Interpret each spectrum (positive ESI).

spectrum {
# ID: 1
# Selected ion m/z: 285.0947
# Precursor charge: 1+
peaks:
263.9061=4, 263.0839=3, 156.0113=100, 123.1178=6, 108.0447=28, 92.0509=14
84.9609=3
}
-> Not annotated. Retention 3.1 min.

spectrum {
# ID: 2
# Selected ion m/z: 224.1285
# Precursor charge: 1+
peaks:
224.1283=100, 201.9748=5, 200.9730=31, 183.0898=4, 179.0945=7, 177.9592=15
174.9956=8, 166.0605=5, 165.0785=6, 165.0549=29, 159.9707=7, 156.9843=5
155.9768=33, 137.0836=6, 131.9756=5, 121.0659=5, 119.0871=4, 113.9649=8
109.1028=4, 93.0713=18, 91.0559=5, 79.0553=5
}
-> The ion is C12H18NO3+. This scan alone may not settle the call. Retention 3.0 min.

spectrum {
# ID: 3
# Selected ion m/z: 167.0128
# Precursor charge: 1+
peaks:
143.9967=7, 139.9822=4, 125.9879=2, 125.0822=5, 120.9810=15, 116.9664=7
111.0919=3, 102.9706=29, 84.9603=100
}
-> Reads as inorganic or metal-containing ion. Confidence 0.80. Retention 3.1 min.

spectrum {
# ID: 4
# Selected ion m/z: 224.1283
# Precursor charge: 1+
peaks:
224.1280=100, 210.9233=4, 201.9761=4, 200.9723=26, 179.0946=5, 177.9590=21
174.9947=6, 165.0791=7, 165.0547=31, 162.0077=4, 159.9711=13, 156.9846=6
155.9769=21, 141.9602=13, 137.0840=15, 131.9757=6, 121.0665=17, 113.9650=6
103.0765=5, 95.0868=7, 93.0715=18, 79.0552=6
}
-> The ion is C12H18NO3+. This scan alone may not settle the call. Retention 3.1 min.

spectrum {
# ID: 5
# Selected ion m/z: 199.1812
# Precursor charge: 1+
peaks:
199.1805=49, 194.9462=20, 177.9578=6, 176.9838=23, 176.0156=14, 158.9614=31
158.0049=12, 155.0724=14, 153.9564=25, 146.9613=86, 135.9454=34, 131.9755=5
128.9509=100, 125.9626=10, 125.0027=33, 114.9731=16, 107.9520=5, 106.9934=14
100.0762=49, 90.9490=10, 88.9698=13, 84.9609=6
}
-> Ion formula probably C11H23N2O+. This spectrum alone may not be enough to confirm it. Much of the strong signal is not assigned to this ion. Retention 3.0 min.

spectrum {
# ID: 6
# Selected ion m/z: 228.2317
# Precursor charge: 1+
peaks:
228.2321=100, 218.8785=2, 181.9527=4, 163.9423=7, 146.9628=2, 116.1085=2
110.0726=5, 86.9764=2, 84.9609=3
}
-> Ion formula probably C14H30NO+. This scan alone may not settle the call. Retention 3.1 min.

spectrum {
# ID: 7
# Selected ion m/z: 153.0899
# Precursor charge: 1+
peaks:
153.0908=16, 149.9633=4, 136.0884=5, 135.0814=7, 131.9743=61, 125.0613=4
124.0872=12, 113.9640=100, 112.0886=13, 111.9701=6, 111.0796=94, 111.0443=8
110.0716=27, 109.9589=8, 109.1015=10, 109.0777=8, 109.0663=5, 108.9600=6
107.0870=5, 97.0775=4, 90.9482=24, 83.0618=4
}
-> Reads as inorganic or metal-containing ion. This scan alone may not settle the call. Confidence 0.78. Retention 3.1 min.

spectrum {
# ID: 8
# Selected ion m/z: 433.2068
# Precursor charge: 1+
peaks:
433.2066=41 <C20H33O10+ (precursor)>, 390.1837=3, 389.1801=10 <C18H29O9+ (loss of C2H4O)>, 261.1331=2, 217.1068=15 <C10H17O5+>, 174.0839=2
173.0808=21 <C8H13O4+>, 156.0735=9, 155.0702=100 <C8H11O3+>, 129.0547=5 <C6H9O3+>, 127.0754=5 <C7H11O2+>, 113.0599=2
111.0443=13 <C6H7O2+>, 101.0603=2, 83.0497=6 <C5H7O+>
}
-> [M+H]+ of C20H32O10; best candidate, uncertain: 1,4,7,14,17,20-hexaoxacyclohexacosane-8,13,21,26-tetrone, O=C1CCCCC(=O)OCCOCCOC(=O)CCCCC(=O)OCCOCCO1. Likely class: Carboxylic acids and derivatives. Confidence 0.67. Retention 3.1 min.
Possible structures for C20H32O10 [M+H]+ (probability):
- 1,4,7,14,17,20-hexaoxacyclohexacosane-8,13,21,26-tetrone, O=C1CCCCC(=O)OCCOCCOC(=O)CCCCC(=O)OCCOCCO1 67%
- other 33%

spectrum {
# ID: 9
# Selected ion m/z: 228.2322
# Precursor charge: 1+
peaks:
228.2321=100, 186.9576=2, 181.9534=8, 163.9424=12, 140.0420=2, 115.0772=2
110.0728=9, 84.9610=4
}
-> Ion formula probably C14H30NO+. This scan alone may not settle the call. Retention 3.2 min.

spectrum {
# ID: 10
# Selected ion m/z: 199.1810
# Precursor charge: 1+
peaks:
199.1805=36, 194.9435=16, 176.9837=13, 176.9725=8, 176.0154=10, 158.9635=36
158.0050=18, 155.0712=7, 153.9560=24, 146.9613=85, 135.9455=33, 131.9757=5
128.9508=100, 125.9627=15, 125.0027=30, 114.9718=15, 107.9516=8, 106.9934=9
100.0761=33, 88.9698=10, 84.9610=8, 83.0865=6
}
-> Ion formula probably C11H23N2O+. This spectrum alone may not be enough to confirm it. Much of the strong signal is not assigned to this ion. Retention 3.1 min.

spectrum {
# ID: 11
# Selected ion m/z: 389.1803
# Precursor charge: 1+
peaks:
389.1803=34 <C18H29O9+ (precursor)>, 345.1592=4, 217.1067=14 <C10H17O5+>, 173.0807=29 <C8H13O4+>, 167.0363=11, 156.0758=9
155.0702=80 <C8H11O3+>, 149.0233=100 <C8H5O3+>, 129.0563=4, 127.0770=3, 111.0444=14 <C6H7O2+>, 101.0721=2
101.0611=4, 83.0498=7 <C5H7O+>
}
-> [M+H]+ of C18H28O9; best candidate, uncertain: 1,4,7,14,17-pentaoxacyclotricosane-8,13,18,23-tetrone, O=C1CCCCC(=O)OCCOC(=O)CCCCC(=O)OCCOCCO1. Confidence 0.65. Retention 3.0 min.
Possible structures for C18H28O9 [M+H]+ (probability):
- 1,4,7,14,17-pentaoxacyclotricosane-8,13,18,23-tetrone, O=C1CCCCC(=O)OCCOC(=O)CCCCC(=O)OCCOCCO1 65%
- other 35%

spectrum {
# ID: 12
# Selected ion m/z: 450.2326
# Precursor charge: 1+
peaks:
435.2211=3, 434.2187=21 <C20H34O10+•>, 433.2065=100 <C20H33O10+ (loss of NH3)>, 389.1875=13, 308.8228=2, 278.2015=2
219.0068=2, 217.9226=2, 217.1103=14 <C13H15NO2+•>, 173.0806=15 <C8H13O4+>, 155.0703=77 <C8H11O3+>, 132.9728=2
111.0454=9 <C6H7O2+>
}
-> Likely 1,4,7,14,17,20-hexaoxacyclohexacosane-8,13,21,26-tetrone, O=C1CCCCC(=O)OCCOCCOC(=O)CCCCC(=O)OCCOCCO1 (C20H32O10, [M+NH4]+). Likely class: Carboxylic acids and derivatives. Confidence 0.71. Retention 3.1 min.
Possible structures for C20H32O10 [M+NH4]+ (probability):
- 1,4,7,14,17,20-hexaoxacyclohexacosane-8,13,21,26-tetrone, O=C1CCCCC(=O)OCCOCCOC(=O)CCCCC(=O)OCCOCCO1 71%
- other 29%

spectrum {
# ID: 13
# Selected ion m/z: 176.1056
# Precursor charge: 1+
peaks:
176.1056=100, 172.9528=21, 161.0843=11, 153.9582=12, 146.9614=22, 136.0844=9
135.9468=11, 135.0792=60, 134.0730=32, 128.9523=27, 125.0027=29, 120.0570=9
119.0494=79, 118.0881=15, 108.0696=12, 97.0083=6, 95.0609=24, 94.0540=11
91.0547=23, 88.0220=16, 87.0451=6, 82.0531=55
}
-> By mass alone: 91.0547 C7H7+, 87.0451 C4H7O2+. Possible markers: 91.0547 (benzyl or tropylium). Retention 3.1 min.

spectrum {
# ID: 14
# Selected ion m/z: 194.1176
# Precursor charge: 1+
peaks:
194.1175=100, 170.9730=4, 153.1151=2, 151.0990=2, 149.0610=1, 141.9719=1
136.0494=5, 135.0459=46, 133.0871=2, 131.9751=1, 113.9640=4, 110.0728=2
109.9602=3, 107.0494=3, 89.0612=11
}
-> The ion is C11H16NO2+. This scan alone may not settle the call. Retention 3.1 min.

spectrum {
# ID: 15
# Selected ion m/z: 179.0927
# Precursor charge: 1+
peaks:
179.0954=12 <C8H11N4O+ (precursor)>, 175.0301=8, 174.9851=21, 156.9765=2, 155.9767=10, 138.0872=5
137.0822=100 <C6H9N4+ (loss of C2H2O)>, 129.9804=5, 121.0651=9, 120.0558=6 <C6H6N3+ (loss of C2H5NO)>, 119.0494=37, 111.9700=8
95.0608=21 <C5H7N2+ (loss of C3H4N2O)>, 91.0546=9, 84.9606=3
}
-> Ion formula probably C8H11N4O+. Confidence 0.80. Retention 3.2 min.

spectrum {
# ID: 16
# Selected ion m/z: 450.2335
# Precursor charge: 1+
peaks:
434.2093=23, 433.2071=84 <C20H33O10+ (loss of NH3)>, 389.1865=5, 217.1102=15 <C13H15NO2+•>, 173.0809=23 <C8H13O4+>, 156.0755=6
155.0702=100 <C8H11O3+>, 140.0682=3, 129.0551=3, 111.0453=10 <C6H7O2+>, 90.8676=2, 83.0503=2
}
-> Likely 1,4,7,14,17,20-hexaoxacyclohexacosane-8,13,21,26-tetrone, O=C1CCCCC(=O)OCCOCCOC(=O)CCCCC(=O)OCCOCCO1 (C20H32O10, [M+NH4]+). Likely class: Carboxylic acids and derivatives. Confidence 0.73. Retention 3.0 min.
Possible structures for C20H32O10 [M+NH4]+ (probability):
- 1,4,7,14,17,20-hexaoxacyclohexacosane-8,13,21,26-tetrone, O=C1CCCCC(=O)OCCOCCOC(=O)CCCCC(=O)OCCOCCO1 73%
- other 27%

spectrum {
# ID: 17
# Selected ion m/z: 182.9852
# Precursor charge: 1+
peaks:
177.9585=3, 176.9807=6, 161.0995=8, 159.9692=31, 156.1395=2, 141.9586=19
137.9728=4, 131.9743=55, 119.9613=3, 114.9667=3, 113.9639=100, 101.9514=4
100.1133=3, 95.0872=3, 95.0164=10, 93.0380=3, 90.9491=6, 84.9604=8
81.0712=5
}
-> Reads as inorganic or metal-containing ion. Confidence 0.80. Retention 3.1 min.

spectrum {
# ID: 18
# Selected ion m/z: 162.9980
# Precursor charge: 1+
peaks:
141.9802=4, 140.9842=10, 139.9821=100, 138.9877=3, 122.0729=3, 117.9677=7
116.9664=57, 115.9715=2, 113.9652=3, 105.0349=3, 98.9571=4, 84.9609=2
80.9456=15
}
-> Reads as inorganic or metal-containing ion. Confidence 0.80. Retention 3.0 min.

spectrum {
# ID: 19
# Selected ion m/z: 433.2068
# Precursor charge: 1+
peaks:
433.2066=35 <C20H33O10+ (precursor)>, 390.1834=2, 389.1801=8 <C18H29O9+ (loss of C2H4O)>, 217.1068=16 <C10H17O5+>, 174.0843=2, 173.0808=22 <C8H13O4+>
156.0735=10, 155.0702=100 <C8H11O3+>, 129.0547=5 <C6H9O3+>, 127.0753=4 <C7H11O2+>, 111.0443=13 <C6H7O2+>, 83.0497=6 <C5H7O+>
}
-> [M+H]+ of C20H32O10; best candidate, uncertain: 1,4,7,14,17,20-hexaoxacyclohexacosane-8,13,21,26-tetrone, O=C1CCCCC(=O)OCCOCCOC(=O)CCCCC(=O)OCCOCCO1. Likely class: Carboxylic acids and derivatives. Confidence 0.67. Retention 3.0 min.
Possible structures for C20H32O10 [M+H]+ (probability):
- 1,4,7,14,17,20-hexaoxacyclohexacosane-8,13,21,26-tetrone, O=C1CCCCC(=O)OCCOCCOC(=O)CCCCC(=O)OCCOCCO1 67%
- other 33%

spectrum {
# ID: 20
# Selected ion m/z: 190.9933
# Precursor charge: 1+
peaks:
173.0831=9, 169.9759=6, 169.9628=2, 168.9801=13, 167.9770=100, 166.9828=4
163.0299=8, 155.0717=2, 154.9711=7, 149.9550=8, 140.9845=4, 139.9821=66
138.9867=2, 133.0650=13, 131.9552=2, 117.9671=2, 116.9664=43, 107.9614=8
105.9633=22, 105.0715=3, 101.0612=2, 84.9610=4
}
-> Reads as inorganic or metal-containing ion. Confidence 0.80. Retention 3.1 min.

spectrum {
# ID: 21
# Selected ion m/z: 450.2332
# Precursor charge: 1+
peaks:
441.3924=2, 435.2163=5, 434.2096=31, 433.2067=81 <C20H33O10+ (loss of NH3)>, 419.9377=2, 390.1873=4
389.1870=12, 310.6945=2, 310.1448=3, 286.9207=2, 217.1105=18 <C13H15NO2+•>, 173.0810=25 <C8H13O4+>
156.0751=6, 155.0702=100 <C8H11O3+>, 129.0558=3, 111.0456=16 <C6H7O2+>, 111.0388=3, 82.9657=2
}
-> Likely 1,4,7,14,17,20-hexaoxacyclohexacosane-8,13,21,26-tetrone, O=C1CCCCC(=O)OCCOCCOC(=O)CCCCC(=O)OCCOCCO1 (C20H32O10, [M+NH4]+). Likely class: Carboxylic acids and derivatives. Confidence 0.73. Retention 3.2 min.
Possible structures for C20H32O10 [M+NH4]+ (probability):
- 1,4,7,14,17,20-hexaoxacyclohexacosane-8,13,21,26-tetrone, O=C1CCCCC(=O)OCCOCCOC(=O)CCCCC(=O)OCCOCCO1 73%
- other 27%

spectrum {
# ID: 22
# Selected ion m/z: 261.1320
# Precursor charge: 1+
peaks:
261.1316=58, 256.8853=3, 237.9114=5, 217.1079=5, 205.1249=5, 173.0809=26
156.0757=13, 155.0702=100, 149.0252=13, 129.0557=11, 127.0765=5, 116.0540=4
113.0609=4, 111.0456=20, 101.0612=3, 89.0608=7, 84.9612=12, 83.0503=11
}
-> Reads as magnesium adduct ion (MgC12H19N3O2+). Confidence 0.65. Retention 3.2 min.

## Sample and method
MS platform: Q Exactive
Study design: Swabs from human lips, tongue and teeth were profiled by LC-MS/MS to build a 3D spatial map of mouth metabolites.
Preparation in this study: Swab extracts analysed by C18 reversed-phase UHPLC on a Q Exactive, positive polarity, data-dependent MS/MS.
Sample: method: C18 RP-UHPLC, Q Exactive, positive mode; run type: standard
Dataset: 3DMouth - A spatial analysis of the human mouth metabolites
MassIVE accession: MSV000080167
